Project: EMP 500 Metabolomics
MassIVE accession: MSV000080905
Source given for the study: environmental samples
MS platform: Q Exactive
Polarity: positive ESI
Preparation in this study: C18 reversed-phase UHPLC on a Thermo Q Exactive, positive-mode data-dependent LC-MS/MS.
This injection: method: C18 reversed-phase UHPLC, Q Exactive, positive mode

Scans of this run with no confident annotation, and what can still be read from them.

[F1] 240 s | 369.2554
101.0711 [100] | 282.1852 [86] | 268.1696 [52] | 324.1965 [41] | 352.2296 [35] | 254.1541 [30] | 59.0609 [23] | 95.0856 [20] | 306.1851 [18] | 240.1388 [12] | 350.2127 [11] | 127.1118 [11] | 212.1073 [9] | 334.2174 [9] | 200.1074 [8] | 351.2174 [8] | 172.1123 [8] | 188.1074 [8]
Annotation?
Mass differences fit NH3 to 352.2296, C2H7N to 324.1965. Formula candidates: C23H33N2O2+ (score 0.51, explains 87%). If C23H33N2O2+: assigned ions: 334.2174 C23H28NO+, 324.1965 C21H26NO2+, 306.1851 C21H24NO+, 282.1852 C19H24NO+, 268.1696 C18H22NO+, 254.1541 C17H20NO+, 240.1388 C16H18NO+, 212.1073 C14H14NO+, 200.1074 C13H14NO+, 188.1074 C12H14NO+, 172.1123 C12H14N+, 127.1118 C8H15O+, 101.0711 C4H9N2O+, 95.0856 C7H11+, 59.0609 C2H7N2+.

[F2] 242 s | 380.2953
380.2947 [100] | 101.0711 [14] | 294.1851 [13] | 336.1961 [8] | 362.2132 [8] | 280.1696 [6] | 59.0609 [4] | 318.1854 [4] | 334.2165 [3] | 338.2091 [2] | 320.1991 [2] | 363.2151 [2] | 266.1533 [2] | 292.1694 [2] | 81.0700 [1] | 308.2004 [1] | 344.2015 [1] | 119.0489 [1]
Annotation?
Small ions: 101.0711 C4H9N2O+, 81.0700 C6H9+, 59.0609 C2H7N2+.

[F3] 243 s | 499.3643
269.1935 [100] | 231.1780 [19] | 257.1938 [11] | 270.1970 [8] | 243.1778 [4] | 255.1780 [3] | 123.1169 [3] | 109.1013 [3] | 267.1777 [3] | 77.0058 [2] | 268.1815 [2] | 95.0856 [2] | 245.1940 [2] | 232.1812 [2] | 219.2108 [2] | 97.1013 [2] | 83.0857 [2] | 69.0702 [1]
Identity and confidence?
Formula candidates: C29H55O2S2+ (score 0.12, explains 100%).

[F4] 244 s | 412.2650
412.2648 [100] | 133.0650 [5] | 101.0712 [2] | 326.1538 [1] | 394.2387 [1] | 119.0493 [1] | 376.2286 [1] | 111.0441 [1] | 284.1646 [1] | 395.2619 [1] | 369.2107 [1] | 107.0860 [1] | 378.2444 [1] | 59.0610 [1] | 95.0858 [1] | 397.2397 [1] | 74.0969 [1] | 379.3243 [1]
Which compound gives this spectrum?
Small ions: 107.0860 C8H11+, 101.0712 C4H9N2O+, 95.0858 C7H11+, 74.0969 C4H12N+, 59.0610 C2H7N2+.

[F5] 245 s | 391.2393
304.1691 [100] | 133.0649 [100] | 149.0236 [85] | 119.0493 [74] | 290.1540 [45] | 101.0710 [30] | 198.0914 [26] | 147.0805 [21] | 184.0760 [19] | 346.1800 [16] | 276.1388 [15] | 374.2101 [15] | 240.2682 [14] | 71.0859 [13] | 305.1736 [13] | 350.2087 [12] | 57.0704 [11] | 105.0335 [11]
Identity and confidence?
Ion formula probably C25H31N2O2+. This ion alone may not settle the call.
Fragment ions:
57.0704 = C4H9+
71.0859 = C5H11+
101.0710 = C4H9N2O+
105.0335 = C7H5O+
119.0493 = C8H7O+
133.0649 = C9H9O+
147.0805 = C10H11O+
184.0760 = C12H10NO+
198.0914 = C13H12NO+ loss of C12H19NO
276.1388 = C19H18NO+ loss of C6H13NO
290.1540 = C20H20NO+ loss of C5H11NO
304.1691 = C21H22NO+ loss of C4H9NO
346.1800 = C23H24NO2+ loss of C2H7N
374.2101 = C25H28NO2+ loss of NH3

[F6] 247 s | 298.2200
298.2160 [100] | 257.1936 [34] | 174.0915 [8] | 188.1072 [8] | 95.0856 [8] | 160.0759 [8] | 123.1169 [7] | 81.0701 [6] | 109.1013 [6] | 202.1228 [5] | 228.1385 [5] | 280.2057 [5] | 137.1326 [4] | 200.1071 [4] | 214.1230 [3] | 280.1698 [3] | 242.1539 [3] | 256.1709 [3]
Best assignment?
Formula candidates: C17H32NOS+ (score 0.73, explains 48%). Top candidate: [M+H]+ of C17H31NOS. If C17H32NOS+: fragment formulas: 257.1936 C15H29OS+, 137.1326 C10H17+, 123.1169 C9H15+, 109.1013 C8H13+, 95.0856 C7H11+, 81.0701 C6H9+.

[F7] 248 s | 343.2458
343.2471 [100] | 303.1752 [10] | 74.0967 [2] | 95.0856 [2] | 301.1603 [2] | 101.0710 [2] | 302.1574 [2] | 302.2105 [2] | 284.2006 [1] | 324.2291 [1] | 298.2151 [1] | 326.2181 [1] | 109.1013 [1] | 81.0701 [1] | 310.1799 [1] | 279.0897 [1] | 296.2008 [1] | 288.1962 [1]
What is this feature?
Ion formula probably C19H35O5+. A better scan would help confirm this.

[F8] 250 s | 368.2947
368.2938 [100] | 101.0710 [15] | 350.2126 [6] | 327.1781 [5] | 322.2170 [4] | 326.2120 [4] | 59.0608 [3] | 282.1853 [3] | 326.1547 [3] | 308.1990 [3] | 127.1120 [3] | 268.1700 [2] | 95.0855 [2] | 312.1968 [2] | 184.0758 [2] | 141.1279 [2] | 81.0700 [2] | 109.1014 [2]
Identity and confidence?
Small ions: 141.1279 C9H17O+, 127.1120 C8H15O+, 109.1014 C8H13+, 101.0710 C4H9N2O+, 95.0855 C7H11+, 81.0700 C6H9+, 59.0608 C2H7N2+.

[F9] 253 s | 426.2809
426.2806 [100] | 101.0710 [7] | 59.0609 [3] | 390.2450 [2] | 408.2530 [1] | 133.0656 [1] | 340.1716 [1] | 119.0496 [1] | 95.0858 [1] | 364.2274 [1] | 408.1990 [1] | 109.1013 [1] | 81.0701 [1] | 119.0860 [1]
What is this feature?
Small ions: 119.0860 C9H11+, 109.1013 C8H13+, 101.0710 C4H9N2O+, 95.0858 C7H11+, 81.0701 C6H9+, 59.0609 C2H7N2+.

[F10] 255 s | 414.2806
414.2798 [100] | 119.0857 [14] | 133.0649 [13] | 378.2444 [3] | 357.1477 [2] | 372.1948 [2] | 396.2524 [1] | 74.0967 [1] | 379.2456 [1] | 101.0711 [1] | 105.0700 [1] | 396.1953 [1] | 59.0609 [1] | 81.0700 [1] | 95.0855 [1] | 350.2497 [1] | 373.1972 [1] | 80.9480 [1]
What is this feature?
Small ions: 119.0857 C9H11+, 105.0700 C8H9+, 101.0711 C4H9N2O+, 95.0855 C7H11+, 81.0700 C6H9+, 74.0967 C4H12N+, 59.0609 C2H7N2+.

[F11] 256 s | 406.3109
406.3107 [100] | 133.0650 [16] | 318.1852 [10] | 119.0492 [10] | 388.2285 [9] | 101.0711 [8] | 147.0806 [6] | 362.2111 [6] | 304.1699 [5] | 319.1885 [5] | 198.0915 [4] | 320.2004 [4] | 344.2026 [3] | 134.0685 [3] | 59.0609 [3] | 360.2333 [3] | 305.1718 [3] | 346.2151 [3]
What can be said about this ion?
Small ions: 101.0711 C4H9N2O+, 59.0609 C2H7N2+.

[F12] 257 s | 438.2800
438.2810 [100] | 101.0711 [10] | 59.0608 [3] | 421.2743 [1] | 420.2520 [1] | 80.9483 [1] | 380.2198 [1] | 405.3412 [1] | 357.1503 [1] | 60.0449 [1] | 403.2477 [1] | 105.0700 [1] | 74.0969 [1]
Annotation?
Small ions: 105.0700 C8H9+, 101.0711 C4H9N2O+, 74.0969 C4H12N+, 60.0449 C2H6NO+, 59.0608 C2H7N2+.

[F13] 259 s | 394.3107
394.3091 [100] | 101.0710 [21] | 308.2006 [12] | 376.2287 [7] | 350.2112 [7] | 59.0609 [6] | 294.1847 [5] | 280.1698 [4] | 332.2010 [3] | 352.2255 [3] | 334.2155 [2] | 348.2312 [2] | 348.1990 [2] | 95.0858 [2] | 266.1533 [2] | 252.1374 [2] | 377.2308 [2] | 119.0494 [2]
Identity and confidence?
Small ions: 101.0710 C4H9N2O+, 95.0858 C7H11+, 59.0609 C2H7N2+.

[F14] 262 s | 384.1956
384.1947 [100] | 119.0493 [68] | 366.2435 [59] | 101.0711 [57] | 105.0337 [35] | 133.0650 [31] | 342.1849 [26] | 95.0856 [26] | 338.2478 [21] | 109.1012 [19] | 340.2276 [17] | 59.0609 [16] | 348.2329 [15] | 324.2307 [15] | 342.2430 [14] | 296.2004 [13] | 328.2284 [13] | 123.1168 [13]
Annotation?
Ion formula probably C24H27NNaO2+. This ion alone may not settle the call.
Fragment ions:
95.0856 = C7H11+
105.0337 = C7H5O+
109.1012 = C8H13+
119.0493 = C8H7O+
123.1168 = C9H15+
133.0650 = C9H9O+
296.2004 = C20H26NO+ loss of C4HNaO
384.1947 = precursor

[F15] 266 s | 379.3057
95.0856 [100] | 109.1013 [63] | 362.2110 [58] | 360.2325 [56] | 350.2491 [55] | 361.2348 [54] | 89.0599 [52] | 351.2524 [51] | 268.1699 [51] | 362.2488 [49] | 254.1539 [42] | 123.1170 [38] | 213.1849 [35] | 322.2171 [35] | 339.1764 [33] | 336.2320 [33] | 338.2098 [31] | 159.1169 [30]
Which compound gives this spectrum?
Small ions: 159.1169 C12H15+, 123.1170 C9H15+, 109.1013 C8H13+, 95.0856 C7H11+, 89.0599 C4H9O2+.
